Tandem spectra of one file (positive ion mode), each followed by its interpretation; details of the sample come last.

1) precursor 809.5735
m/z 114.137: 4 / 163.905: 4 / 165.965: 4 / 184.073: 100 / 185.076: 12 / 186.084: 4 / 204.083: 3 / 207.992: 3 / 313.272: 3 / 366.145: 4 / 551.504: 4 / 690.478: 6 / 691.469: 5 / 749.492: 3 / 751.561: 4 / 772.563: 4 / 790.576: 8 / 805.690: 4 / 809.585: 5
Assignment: Best ion formula, uncertain: C45H82N2O8P+. Eluted at 7.8 min.
Peak assignments: 691.469 C40H68O7P+; 809.585 precursor

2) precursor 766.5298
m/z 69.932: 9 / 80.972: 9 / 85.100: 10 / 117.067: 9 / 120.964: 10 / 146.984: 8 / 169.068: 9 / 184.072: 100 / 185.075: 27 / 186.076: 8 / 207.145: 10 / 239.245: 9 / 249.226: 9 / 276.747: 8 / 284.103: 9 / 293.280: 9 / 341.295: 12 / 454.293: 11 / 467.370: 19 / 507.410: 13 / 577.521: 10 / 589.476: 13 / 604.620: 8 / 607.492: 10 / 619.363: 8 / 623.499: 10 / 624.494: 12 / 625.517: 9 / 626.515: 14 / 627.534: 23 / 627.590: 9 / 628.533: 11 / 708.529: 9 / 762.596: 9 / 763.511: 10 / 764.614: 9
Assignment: Best ion formula, uncertain: C41H78NNaO8P+. This ion alone may not settle the call. Eluted at 7.8 min.
Peak assignments: 80.972 H2O3P+; 85.100 C6H13+; 146.984 C4H4O4P+; 293.280 C18H38NaO+; 454.293 C21H45NO7P+; 627.534 C39H72NaO4+

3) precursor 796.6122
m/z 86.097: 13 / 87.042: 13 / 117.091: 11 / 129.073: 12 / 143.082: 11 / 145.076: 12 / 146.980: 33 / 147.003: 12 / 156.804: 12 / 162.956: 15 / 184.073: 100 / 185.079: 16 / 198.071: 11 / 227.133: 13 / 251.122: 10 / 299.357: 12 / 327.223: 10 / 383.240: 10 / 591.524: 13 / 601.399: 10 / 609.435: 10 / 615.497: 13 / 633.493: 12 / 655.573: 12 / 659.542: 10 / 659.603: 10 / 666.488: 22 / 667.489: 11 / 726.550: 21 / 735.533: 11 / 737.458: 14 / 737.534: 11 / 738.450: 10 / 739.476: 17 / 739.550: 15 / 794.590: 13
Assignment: Losses from the precursor: C3H9N to 737.534. Fragments with one fitting formula: 86.097 C5H12N+. Formula: undetermined. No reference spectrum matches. Eluted at 9.6 min.

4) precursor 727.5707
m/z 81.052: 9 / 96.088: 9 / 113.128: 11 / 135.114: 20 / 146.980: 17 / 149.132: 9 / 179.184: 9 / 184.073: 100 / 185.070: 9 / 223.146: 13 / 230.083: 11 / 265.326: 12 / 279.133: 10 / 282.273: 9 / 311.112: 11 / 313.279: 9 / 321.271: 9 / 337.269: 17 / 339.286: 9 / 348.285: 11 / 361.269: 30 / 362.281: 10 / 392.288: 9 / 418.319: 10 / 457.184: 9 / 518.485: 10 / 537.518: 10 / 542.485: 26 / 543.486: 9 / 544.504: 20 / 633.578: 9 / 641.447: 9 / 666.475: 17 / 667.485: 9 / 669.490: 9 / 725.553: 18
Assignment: Tentatively the lipid SM 36:3;O2 (C41H79N2O6P, [M+H]+). A better scan would help confirm this. Eluted at 8.1 min.
Peak assignments: 135.114 C5H15N2O2+; 149.132 C11H17+; 185.070 C11H9N2O+; 311.112 C14H20N2O4P+; 339.286 C21H39O3+; 544.504 C36H66NO2+; 669.490 C37H70N2O6P+ (C4H10 lost)

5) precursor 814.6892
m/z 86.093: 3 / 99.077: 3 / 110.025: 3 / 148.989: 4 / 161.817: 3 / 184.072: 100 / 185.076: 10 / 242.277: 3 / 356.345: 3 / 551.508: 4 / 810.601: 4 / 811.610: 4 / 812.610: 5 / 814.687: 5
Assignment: Best ion formula, uncertain: C47H94N2O6P+. What was isolated is the M+1 isotope of that ion. Eluted at 7.9 min.

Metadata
Study organism: Homo sapiens
Mass spectrometer: maXis
Study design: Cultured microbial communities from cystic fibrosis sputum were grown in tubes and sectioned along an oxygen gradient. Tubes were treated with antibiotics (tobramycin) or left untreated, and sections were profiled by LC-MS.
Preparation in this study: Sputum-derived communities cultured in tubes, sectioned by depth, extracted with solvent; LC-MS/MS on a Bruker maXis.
Material: sputum culture section
Study: 3D WinCF Tubes
